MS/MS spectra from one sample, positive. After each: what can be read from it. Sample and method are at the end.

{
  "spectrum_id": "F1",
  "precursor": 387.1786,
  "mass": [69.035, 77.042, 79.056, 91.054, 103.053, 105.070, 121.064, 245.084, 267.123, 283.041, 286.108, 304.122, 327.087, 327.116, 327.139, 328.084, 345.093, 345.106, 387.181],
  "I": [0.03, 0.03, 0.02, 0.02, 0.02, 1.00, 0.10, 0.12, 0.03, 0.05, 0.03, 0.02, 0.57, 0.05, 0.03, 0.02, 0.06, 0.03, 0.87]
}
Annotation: Tentatively Cc1ccc(C2OC3COC(c4ccc(C)cc4)OC3C(C(O)CO)O2)cc1 (C22H26O6, [M+H]+). Estimated probability 0.67. tR 0.5 min.
Annotated peaks: 105.070 C8H9+ | 387.181 C22H27O6+ (precursor)
Candidates for C22H26O6 [M+H]+, with the chance of each: Cc1ccc(C2OC3COC(c4ccc(C)cc4)OC3C(C(O)CO)O2)cc1 (67%) | other (33%)

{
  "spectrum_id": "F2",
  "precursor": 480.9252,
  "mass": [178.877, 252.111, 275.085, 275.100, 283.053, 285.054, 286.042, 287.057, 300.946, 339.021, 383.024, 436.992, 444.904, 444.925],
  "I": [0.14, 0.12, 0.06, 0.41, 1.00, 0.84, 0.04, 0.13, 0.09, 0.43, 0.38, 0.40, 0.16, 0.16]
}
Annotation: Likely inorganic or metal-containing ion. This scan alone may not settle the call. Estimated probability 0.62. tR 0.5 min.

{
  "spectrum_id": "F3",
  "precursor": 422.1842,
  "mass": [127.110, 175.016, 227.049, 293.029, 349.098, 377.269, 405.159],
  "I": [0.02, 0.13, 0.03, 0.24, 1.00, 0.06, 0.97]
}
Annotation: Mass differences fit NH3 to 405.159. No formula scored well. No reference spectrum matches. tR 1.0 min.

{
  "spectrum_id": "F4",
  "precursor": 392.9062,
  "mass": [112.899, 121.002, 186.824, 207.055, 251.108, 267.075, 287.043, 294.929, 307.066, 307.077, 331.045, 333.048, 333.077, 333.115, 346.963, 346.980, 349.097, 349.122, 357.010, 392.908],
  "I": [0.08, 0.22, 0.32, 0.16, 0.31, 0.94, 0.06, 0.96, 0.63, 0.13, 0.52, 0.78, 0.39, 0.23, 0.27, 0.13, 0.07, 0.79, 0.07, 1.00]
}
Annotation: Likely inorganic or metal-containing ion. This scan alone may not settle the call. Estimated probability 0.73. tR 0.5 min.

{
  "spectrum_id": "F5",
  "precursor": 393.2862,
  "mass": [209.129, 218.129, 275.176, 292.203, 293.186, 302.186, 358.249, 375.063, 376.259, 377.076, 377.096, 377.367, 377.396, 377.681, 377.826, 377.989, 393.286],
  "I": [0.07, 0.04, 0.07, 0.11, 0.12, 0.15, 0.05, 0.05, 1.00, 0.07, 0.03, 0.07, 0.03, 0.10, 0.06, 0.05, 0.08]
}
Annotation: Tentatively CC(C)(C)C(=O)Nc1cc(NC(=O)C(C)(C)C)cc(NC(=O)C(C)(C)C)c1 (C21H33N3O3, [M+NH4]+). Likely class: Benzene and substituted derivatives. Estimated probability 0.62. tR 0.6 min.
Annotated peaks: 209.129 C11H17N2O2+ | 275.176 C16H23N2O2+ | 292.203 C16H26N3O2+ | 293.186 C16H25N2O3+ | 358.249 C21H32N3O2+ | 376.259 C21H34N3O3+ | 393.286 C21H37N4O3+ (precursor)
Candidates for C21H33N3O3 [M+NH4]+, with the chance of each: CC(C)(C)C(=O)Nc1cc(NC(=O)C(C)(C)C)cc(NC(=O)C(C)(C)C)c1 (62%) | N-[3,5-bis(2-methylbutanoylamino)phenyl]-2-methylbutanamide, CCC(C)C(=O)Nc1cc(NC(=O)C(C)CC)cc(NC(=O)C(C)CC)c1 (5%) | other (33%)

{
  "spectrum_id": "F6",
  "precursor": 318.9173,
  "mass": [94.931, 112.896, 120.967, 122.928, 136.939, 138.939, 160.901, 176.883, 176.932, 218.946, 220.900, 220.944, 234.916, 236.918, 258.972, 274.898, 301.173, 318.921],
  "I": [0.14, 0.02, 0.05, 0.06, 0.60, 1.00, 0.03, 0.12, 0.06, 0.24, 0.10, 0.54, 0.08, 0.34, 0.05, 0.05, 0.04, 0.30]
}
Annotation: Likely inorganic or metal-containing ion. Estimated probability 0.80. tR 0.5 min.

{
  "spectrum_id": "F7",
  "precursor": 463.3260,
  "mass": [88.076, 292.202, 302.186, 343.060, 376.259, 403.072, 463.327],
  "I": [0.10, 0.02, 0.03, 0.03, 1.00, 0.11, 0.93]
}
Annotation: Small ions: 88.076 C4H10NO+. Candidate ion formulas, none certain: C25H43N4O4+ (69% of fragment height). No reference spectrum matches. tR 0.6 min.

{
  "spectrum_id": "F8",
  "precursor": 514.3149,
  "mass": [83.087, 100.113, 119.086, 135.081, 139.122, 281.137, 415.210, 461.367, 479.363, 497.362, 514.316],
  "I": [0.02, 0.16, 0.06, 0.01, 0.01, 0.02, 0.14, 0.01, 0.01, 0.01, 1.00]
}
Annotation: Candidate ion formulas, none certain: C30H44NO6+ (66% of fragment height). If C30H44NO6+: main product ions: 415.210 C24H31O6+, 135.081 C9H11O+, 119.086 C9H11+, 100.113 C6H14N+. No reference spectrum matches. tR 0.7 min.

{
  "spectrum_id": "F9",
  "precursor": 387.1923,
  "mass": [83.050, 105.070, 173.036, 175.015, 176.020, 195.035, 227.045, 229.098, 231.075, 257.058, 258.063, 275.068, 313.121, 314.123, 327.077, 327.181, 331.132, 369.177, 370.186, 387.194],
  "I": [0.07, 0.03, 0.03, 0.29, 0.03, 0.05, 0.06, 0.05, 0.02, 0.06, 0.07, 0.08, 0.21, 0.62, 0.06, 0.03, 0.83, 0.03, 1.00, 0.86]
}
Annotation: Mass differences fit C4H8 to 331.132. Small ions: 83.050 C5H7O+. No formula scored well. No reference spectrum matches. tR 0.9 min.

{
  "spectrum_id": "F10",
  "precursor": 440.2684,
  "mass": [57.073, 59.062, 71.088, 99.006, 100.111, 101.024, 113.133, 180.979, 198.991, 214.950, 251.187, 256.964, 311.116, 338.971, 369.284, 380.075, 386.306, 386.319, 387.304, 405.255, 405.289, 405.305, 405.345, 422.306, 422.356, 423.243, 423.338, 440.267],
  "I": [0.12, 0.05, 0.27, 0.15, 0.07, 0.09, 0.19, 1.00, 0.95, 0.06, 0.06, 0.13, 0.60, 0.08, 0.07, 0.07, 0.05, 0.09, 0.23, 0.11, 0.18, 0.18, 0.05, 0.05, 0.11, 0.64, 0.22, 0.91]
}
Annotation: Mass differences fit NH3 to 423.243. Small ions: 113.133 C8H17+, 101.024 C4H5O3+. No formula scored well. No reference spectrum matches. tR 0.9 min.

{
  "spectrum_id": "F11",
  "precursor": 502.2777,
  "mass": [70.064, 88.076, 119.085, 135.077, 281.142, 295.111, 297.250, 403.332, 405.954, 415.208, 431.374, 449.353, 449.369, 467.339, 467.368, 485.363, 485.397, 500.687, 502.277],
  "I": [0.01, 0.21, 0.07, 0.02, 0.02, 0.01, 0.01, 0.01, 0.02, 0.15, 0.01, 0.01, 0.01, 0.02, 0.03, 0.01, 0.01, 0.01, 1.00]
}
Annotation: Small ions: 119.085 C9H11+, 88.076 C4H10NO+. No formula scored well. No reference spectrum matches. tR 0.7 min.

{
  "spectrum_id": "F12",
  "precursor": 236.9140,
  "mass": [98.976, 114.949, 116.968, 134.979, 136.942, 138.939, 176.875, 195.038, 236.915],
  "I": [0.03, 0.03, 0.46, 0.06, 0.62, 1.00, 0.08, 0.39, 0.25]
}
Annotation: Likely inorganic or metal-containing ion. Estimated probability 0.80. tR 0.5 min.

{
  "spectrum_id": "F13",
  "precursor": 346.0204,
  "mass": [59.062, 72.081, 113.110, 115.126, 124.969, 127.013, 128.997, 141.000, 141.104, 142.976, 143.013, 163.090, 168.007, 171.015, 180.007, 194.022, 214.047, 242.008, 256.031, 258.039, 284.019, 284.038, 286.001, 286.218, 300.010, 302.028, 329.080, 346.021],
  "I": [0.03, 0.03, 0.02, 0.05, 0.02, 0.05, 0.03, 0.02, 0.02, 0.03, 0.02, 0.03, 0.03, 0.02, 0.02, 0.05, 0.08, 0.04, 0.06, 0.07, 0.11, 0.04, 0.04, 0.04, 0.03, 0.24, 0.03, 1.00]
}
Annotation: Likely metal adduct ion. Estimated probability 0.65. tR 0.9 min.

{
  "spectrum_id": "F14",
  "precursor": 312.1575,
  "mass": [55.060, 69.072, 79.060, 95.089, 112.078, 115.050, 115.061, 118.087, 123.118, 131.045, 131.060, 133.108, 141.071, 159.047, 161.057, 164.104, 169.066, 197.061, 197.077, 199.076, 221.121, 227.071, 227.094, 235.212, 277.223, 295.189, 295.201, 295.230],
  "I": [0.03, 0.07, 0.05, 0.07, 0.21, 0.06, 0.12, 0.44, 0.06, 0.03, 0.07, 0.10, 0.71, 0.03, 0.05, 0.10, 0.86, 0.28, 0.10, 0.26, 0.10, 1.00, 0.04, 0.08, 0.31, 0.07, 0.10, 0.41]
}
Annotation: Candidate ion formulas, none certain: C19H22NO3+ (51% of fragment height). If right, neutral C19H21NO3, [M+H]+. If C19H22NO3+: fragments: 227.071 C14H11O3+, 199.076 C13H11O2+, 197.061 C13H9O2+, 169.066 C12H9O+, 141.071 C11H9+, 123.118 C9H15+, 118.087 C5H12NO2+. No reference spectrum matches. tR 0.8 min.

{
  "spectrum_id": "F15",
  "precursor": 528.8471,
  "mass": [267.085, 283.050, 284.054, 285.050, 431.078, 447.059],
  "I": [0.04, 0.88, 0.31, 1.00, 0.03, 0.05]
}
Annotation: Likely inorganic or metal-containing ion. This scan alone may not settle the call. Estimated probability 0.74. tR 0.5 min.

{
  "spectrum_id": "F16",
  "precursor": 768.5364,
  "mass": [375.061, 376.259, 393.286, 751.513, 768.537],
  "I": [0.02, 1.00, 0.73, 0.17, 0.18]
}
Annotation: Tentatively CC(C)(C)C(=O)Nc1cc(NC(=O)C(C)(C)C)cc(NC(=O)C(C)(C)C)c1 (C21H33N3O3, [2M+NH4]+). This ion alone may not settle the call. Estimated probability 0.61. tR 0.6 min.
Annotated peaks: 751.513 C42H67N6O6+ | 768.537 C42H70N7O6+ (precursor)

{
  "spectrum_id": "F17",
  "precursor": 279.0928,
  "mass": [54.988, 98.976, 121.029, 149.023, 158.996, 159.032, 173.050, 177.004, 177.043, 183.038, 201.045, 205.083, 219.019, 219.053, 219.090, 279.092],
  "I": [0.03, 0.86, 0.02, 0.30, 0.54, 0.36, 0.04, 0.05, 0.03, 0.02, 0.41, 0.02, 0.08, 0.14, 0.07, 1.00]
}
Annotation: Composition C18H16OP+; not identified further. Some main peaks are unassigned, so the spectrum may be mixed. tR 1.0 min.

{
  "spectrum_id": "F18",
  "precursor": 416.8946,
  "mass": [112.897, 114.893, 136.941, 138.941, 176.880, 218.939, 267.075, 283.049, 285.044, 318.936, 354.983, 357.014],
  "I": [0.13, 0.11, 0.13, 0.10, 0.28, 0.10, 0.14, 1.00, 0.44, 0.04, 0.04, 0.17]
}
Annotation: Likely inorganic or metal-containing ion. This scan alone may not settle the call. Estimated probability 0.78. tR 0.5 min.

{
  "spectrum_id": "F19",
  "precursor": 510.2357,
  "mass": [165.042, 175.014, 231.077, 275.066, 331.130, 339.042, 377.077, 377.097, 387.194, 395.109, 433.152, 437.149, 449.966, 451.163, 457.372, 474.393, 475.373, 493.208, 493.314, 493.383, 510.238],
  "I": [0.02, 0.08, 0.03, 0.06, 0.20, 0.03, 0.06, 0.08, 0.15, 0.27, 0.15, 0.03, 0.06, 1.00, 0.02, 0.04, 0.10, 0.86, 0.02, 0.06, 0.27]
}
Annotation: Best ion formula, uncertain: C22H42NO8P2+. This scan alone may not settle the call. tR 0.9 min.

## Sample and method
Species: Homo sapiens
Clinical group: treatment-resistant depression
Method: QTOF positive mode
Time: about 3 weeks, before tenth ECT
Material: blood plasma
Treatment: electroconvulsive therapy
Title: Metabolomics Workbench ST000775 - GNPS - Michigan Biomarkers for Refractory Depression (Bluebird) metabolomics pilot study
Keywords: Metabolomics Workbench, ST000775, MS analysis
